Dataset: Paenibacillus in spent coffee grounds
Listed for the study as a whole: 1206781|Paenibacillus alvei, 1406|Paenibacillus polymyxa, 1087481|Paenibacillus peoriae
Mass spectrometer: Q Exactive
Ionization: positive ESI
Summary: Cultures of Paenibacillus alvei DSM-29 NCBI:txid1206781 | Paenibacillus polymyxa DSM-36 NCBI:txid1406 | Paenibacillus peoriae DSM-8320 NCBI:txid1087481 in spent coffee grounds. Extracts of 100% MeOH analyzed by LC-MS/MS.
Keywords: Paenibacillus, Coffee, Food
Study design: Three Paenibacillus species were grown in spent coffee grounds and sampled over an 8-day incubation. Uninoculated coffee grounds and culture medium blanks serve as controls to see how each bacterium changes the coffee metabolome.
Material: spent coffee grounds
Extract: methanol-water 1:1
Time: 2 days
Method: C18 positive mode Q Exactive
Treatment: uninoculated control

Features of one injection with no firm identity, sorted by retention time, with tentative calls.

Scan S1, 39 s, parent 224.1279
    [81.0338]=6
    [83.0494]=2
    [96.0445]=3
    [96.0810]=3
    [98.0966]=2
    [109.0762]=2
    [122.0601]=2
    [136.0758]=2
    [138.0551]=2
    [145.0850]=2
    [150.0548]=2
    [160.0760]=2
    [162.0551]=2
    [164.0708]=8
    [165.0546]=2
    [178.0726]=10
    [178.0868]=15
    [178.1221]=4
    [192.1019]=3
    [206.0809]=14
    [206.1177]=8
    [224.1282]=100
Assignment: Ion formula probably C12H18NO3+. (p = 0.86).
Annotated peaks: 224.1282 = C12H18NO3+ (precursor); 206.1177 = C12H16NO2+ (H2O lost); 192.1019 = C11H14NO2+ (CH4O lost); 178.1221 = C11H16NO+ (CH2O2 lost); 178.0868 = C10H12NO2+ (C2H6O lost); 165.0546 = C9H9O3+ (C3H9N lost); 164.0708 = C9H10NO2+ (C3H8O lost); 162.0551 = C9H8NO2+ (C3H10O lost); 160.0760 = C10H10NO+ (C2H8O2 lost); 150.0548 = C8H8NO2+ (C4H10O lost); 138.0551 = C7H8NO2+ (C5H10O lost); 136.0758 = C8H10NO+ (C4H8O2 lost); 122.0601 = C7H8NO+ (C5H10O2 lost); 98.0966 = C6H12N+ (C6H6O3 lost); 96.0810 = C6H10N+ (C6H8O3 lost); 96.0445 = C5H6NO+ (C7H12O2 lost); 83.0494 = C5H7O+ (C7H11NO2 lost); 81.0338 = C5H5O+ (C7H13NO2 lost)

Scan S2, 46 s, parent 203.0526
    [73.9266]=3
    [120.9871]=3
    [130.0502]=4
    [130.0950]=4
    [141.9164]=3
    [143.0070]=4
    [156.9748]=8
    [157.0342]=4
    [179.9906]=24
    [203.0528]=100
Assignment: The ion is C6H12NaO6+. Another ion of the same compound would help confirm this.

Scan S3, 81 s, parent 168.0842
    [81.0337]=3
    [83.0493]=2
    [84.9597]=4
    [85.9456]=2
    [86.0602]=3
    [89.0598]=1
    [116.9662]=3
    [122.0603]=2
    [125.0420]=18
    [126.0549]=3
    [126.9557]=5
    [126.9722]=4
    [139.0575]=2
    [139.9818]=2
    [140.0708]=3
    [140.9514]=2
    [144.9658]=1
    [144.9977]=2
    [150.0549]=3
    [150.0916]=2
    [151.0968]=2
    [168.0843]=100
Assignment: Ion formula probably C9H14NS+.

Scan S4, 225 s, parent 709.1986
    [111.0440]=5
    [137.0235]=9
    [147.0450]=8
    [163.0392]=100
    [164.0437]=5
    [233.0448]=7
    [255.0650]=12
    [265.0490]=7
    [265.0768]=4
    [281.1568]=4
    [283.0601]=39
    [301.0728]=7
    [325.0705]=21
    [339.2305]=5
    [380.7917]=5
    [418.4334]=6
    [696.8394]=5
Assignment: [2M+H]+ of C16H18O9; best candidate, uncertain: Chlorogenic Acid, O=C(C=Cc1ccc(O)c(O)c1)OC1CC(O)(C(=O)O)CC(O)C1O. Another ion of the same compound would help confirm this. (p = 0.55).
Annotated peaks: 325.0705 = C18H13O6+; 283.0601 = C16H11O5+; 265.0490 = C16H9O4+; 255.0650 = C15H11O4+; 233.0448 = C12H9O5+; 163.0392 = C9H7O3+; 147.0450 = C9H7O2+; 137.0235 = C7H5O3+; 111.0440 = C6H7O2+

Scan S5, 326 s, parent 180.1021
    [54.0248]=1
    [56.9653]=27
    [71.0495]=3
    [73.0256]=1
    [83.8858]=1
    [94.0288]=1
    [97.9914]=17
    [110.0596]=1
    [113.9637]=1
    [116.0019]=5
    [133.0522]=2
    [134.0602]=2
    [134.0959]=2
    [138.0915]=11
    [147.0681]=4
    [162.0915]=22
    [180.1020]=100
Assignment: Ion formula probably C10H14NO2+.

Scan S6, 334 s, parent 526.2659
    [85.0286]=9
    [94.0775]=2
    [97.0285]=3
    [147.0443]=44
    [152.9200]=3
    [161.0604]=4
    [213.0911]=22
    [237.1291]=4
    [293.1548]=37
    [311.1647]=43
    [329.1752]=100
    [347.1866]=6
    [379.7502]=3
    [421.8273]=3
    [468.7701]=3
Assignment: Fragments with one fitting formula: 85.0286 C4H5O2+.

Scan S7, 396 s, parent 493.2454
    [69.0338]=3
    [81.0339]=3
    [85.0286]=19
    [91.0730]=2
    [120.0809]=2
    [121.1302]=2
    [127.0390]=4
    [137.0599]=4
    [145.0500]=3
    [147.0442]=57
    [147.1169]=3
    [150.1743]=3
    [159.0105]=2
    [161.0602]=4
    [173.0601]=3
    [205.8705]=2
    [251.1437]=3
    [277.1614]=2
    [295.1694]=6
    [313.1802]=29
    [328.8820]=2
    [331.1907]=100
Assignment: Ion formula probably C26H37O9+. (p = 0.78).
Annotated peaks: 331.1907 = C20H27O4+ (C6H10O5 lost); 313.1802 = C20H25O3+ (C6H12O6 lost); 295.1694 = C20H23O2+ (C6H14O7 lost); 161.0602 = C10H9O2+; 147.0442 = C9H7O2+; 85.0286 = C4H5O2+

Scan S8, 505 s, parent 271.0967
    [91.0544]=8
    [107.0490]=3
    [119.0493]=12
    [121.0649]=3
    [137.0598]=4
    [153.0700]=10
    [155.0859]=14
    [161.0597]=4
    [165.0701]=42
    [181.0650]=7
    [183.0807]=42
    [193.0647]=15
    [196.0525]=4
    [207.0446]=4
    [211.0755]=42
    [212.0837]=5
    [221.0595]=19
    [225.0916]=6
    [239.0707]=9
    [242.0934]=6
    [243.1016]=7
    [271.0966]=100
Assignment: [M+H]+ of C16H14O4; a weak lead is COc1cc(C=Cc2ccc(O)c(C=O)c2)ccc1O or something close to it. Class: Stilbenes. (p = 0.50).
Annotated peaks: 271.0966 = C16H15O4+ (precursor); 243.1016 = C15H15O3+ (CO lost); 242.0934 = C15H14O3+•; 239.0707 = C15H11O3+ (CH4O lost); 225.0916 = C15H13O2+ (CH2O2 lost); 221.0595 = C15H9O2+ (CH6O2 lost); 212.0837 = C14H12O2+•; 211.0755 = C14H11O2+ (C2H4O2 lost); 193.0647 = C14H9O+ (C2H6O3 lost); 183.0807 = C13H11O+ (C3H4O3 lost); 181.0650 = C13H9O+ (C3H6O3 lost); 165.0701 = C13H9+ (C3H6O4 lost); 161.0597 = C10H9O2+ (C6H6O2 lost); 155.0859 = C12H11+ (C4H4O4 lost); 153.0700 = C12H9+ (C4H6O4 lost); 137.0598 = C8H9O2+ (C8H6O2 lost); 121.0649 = C8H9O+ (C8H6O3 lost); 119.0493 = C8H7O+ (C8H8O3 lost); 107.0490 = C7H7O+ (C9H8O3 lost); 91.0544 = C7H7+ (C9H8O4 lost)
Chance of each structure for C16H14O4 [M+H]+: COc1cc(C=Cc2ccc(O)c(C=O)c2)ccc1O 0.12; COc1cc(C=Cc2ccc(O)cc2)cc(C=O)c1O (in silico) 0.05; other 0.83

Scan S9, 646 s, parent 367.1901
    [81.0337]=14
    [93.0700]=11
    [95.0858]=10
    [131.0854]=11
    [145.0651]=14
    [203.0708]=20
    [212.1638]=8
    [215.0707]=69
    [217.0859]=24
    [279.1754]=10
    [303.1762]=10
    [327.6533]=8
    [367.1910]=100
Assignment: Ion formula probably C23H27O4+. This scan alone may not settle the call. (p = 0.74).
Annotated peaks: 367.1910 = C23H27O4+ (precursor); 279.1754 = C20H23O+ (C3H4O3 lost); 217.0859 = C13H13O3+ (C10H14O lost); 215.0707 = C13H11O3+ (C10H16O lost); 203.0708 = C12H11O3+ (C11H16O lost); 145.0651 = C10H9O+; 131.0854 = C10H11+; 95.0858 = C7H11+; 93.0700 = C7H9+; 81.0337 = C5H5O+

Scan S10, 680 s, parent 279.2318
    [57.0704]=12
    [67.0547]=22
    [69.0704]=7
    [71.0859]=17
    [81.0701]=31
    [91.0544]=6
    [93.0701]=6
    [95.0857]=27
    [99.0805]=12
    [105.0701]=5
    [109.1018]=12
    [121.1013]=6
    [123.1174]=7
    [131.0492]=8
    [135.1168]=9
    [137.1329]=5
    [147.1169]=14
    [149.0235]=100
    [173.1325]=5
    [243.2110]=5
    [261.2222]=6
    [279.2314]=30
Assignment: The ion is C18H31O2+. Class: Fatty Acyls. (p = 1.00).
Annotated peaks: 279.2314 = C18H31O2+ (precursor); 261.2222 = C18H29O+ (H2O lost); 243.2110 = C18H27+ (2 H2O lost); 147.1169 = C11H15+ (C7H16O2 lost); 137.1329 = C10H17+ (C8H14O2 lost); 135.1168 = C10H15+ (C8H16O2 lost); 123.1174 = C9H15+ (C9H16O2 lost); 121.1013 = C9H13+ (C9H18O2 lost); 109.1018 = C8H13+ (C10H18O2 lost); 105.0701 = C8H9+ (C10H22O2 lost); 99.0805 = C6H11O+ (C12H20O lost); 95.0857 = C7H11+ (C11H20O2 lost); 93.0701 = C7H9+ (C11H22O2 lost); 91.0544 = C7H7+ (C11H24O2 lost); 81.0701 = C6H9+ (C12H22O2 lost); 71.0859 = C5H11+; 69.0704 = C5H9+; 67.0547 = C5H7+; 57.0704 = C4H9+

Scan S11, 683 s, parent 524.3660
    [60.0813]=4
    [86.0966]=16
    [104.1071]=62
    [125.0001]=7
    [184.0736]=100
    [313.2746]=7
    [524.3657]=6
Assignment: Fragments with one fitting formula: 104.1071 C5H14NO+, 86.0966 C5H12N+.

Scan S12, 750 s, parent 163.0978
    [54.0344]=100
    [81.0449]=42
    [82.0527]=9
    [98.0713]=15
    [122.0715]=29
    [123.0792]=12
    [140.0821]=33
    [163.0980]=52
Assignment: C8H11N4+; most likely C8H10N4 as [M+H]+. No structure assigned. (p = 0.89).
Annotated peaks: 163.0980 = C8H11N4+ (precursor); 123.0792 = C6H9N3+•; 122.0715 = C6H8N3+ (C2H3N lost); 98.0713 = C4H8N3+ (C4H3N lost); 81.0449 = C4H5N2+ (C4H6N2 lost); 54.0344 = C3H4N+ (C5H7N3 lost)

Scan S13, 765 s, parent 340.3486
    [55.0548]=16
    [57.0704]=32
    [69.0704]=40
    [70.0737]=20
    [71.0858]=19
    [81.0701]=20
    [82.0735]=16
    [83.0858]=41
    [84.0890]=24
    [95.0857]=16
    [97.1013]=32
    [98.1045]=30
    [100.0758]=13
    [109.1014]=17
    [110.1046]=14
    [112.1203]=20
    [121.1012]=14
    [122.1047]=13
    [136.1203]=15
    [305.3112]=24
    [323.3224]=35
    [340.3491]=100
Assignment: Mass differences fit NH3 to 323.3224, H2O + NH3 to 305.3112. Fragments with one fitting formula: 121.1012 C9H13+, 109.1014 C8H13+, 100.0758 C5H10NO+, 97.1013 C7H13+, 95.0857 C7H11+, 83.0858 C6H11+, 81.0701 C6H9+, 71.0858 C5H11+, 69.0704 C5H9+, 57.0704 C4H9+, 55.0548 C4H7+.
